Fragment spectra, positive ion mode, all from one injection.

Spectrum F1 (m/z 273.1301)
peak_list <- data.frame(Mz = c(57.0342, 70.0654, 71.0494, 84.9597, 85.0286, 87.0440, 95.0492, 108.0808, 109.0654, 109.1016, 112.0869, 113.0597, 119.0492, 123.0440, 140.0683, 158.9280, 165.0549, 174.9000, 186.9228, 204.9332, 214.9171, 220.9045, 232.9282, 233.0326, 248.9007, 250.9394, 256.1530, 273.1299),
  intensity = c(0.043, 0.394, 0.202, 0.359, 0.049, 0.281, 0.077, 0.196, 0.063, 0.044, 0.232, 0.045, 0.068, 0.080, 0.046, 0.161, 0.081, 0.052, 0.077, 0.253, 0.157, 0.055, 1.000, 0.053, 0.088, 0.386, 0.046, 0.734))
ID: By mass alone: 109.0654 C7H9O+, 87.0440 C4H7O2+, 71.0494 C4H7O+, 70.0654 C4H8N+. Observed at 40 s.

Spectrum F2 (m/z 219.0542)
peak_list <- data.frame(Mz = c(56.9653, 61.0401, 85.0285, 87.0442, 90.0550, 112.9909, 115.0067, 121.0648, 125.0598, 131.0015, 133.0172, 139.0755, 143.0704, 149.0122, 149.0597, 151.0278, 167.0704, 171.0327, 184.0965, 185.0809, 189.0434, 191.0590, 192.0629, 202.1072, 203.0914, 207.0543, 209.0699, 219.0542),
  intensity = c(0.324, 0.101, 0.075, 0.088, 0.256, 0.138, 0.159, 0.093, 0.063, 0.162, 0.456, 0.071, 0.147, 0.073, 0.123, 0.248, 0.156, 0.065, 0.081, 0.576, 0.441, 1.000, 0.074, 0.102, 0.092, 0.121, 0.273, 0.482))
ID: Reads as calcium adduct ion (CaC7H15O5+). This scan alone may not settle the call. Confidence 0.95. Observed at 42 s.

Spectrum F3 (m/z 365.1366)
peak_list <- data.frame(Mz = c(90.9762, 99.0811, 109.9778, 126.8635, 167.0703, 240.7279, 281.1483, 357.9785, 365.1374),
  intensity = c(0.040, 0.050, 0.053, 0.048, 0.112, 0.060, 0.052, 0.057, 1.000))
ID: Best ion formula, uncertain: C20H22NaO5+. This scan alone may not settle the call. Observed at 39 s.

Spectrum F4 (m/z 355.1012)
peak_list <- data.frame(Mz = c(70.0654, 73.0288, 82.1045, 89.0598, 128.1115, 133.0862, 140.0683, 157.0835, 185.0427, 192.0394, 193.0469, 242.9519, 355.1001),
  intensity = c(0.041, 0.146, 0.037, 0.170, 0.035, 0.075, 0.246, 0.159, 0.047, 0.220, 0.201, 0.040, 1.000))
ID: By mass alone: 89.0598 C4H9O2+, 73.0288 C3H5O2+, 70.0654 C4H8N+. Observed at 40 s.

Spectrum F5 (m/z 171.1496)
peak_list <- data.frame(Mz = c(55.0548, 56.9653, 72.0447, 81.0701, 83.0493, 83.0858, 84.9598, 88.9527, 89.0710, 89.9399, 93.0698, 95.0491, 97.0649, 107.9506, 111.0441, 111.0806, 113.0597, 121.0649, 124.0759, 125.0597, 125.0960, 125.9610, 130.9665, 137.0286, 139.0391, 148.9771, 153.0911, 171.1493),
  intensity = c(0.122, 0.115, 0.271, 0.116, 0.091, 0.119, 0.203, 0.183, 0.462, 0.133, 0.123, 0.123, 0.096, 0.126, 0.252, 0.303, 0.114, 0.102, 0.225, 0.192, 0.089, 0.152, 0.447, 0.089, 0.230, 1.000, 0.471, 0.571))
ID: Best ion formula, uncertain: C9H19N2O+. This scan alone may not settle the call. Much of the strong signal is not assigned to this ion. Observed at 41 s.

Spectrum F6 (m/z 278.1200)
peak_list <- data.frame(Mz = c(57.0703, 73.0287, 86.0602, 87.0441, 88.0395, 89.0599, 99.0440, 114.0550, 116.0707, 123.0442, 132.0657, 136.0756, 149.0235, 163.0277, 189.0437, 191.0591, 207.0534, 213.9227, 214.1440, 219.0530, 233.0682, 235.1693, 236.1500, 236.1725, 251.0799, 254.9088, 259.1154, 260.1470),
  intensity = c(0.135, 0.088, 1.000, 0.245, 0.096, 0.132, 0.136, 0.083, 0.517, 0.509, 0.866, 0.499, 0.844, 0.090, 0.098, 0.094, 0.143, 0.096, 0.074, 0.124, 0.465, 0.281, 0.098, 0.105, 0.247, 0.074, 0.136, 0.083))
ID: By mass alone: 116.0707 C5H10NO2+, 114.0550 C5H8NO2+, 89.0599 C4H9O2+, 88.0395 C3H6NO2+, 87.0441 C4H7O2+, 86.0602 C4H8NO+, 73.0287 C3H5O2+, 57.0703 C4H9+. Observed at 41 s.

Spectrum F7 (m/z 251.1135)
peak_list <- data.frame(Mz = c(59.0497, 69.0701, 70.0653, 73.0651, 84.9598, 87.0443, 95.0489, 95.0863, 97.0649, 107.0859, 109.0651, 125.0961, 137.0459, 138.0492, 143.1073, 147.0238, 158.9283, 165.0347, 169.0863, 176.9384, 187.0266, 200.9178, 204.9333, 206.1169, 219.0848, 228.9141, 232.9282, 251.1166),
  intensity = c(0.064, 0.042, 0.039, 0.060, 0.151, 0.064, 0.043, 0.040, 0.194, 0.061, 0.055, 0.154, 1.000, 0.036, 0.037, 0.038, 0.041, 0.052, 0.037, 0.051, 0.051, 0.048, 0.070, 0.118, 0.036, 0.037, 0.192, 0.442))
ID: By mass alone: 87.0443 C4H7O2+, 73.0651 C4H9O+, 59.0497 C3H7O+. Formula candidates: C11H15N4O3+ (65% of fragment height); C11H23O2S2+ (65% of fragment height). Observed at 42 s.

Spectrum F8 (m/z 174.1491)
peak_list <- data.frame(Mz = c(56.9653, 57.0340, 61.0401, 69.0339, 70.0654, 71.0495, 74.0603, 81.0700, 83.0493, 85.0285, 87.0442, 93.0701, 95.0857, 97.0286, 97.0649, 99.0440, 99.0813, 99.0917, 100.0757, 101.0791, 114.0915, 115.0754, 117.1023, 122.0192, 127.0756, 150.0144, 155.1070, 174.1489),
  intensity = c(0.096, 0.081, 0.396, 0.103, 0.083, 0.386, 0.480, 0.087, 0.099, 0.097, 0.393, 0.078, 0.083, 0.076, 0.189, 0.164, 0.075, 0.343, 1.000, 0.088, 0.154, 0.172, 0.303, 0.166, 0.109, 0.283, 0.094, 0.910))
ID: C9H20NO2+; most likely C9H19NO2 as [M+H]+. No structure assigned. Confidence 0.77. Observed at 40 s.
Assigned peaks: 57.0340 = C3H5O+ loss of C6H15NO | 69.0339 = C4H5O+ loss of C5H15NO | 70.0654 = C4H8N+ loss of C5H12O2 | 71.0495 = C4H7O+ loss of C5H13NO | 74.0603 = C3H8NO+ loss of C6H12O | 81.0700 = C6H9+ loss of C3H11NO2 | 83.0493 = C5H7O+ loss of C4H13NO | 85.0285 = C4H5O2+ loss of C5H15N | 87.0442 = C4H7O2+ loss of C5H13N | 93.0701 = C7H9+ loss of C2H11NO2 | 95.0857 = C7H11+ loss of C2H9NO2 | 97.0649 = C6H9O+ loss of C3H11NO | 99.0813 = C6H11O+ loss of C3H9NO | 100.0757 = C5H10NO+ loss of C4H10O | 114.0915 = C6H12NO+ loss of C3H8O | 115.0754 = C6H11O2+ loss of C3H9N | 174.1489 = C9H20NO2+ (precursor)
Structure candidates, most likely first: CC1(C)CC(O)CC(C)(C)N1O as [M+H]+, p=0.23 | 4-Hydroxynonenal, CCCCCC(O)C=CC=O as [M+NH4]+, p=0.04 | other, p=0.73

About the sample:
Sample origin: Homo sapiens
Mass spectrometer: Q Exactive
Study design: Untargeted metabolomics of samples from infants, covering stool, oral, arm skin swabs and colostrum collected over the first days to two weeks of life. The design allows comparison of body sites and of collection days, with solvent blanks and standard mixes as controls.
Run details: method: C18 reverse phase, positive ESI, Q Exactive; extract: ethanol-water (9:1); time: day 2; material: oral cavity swab
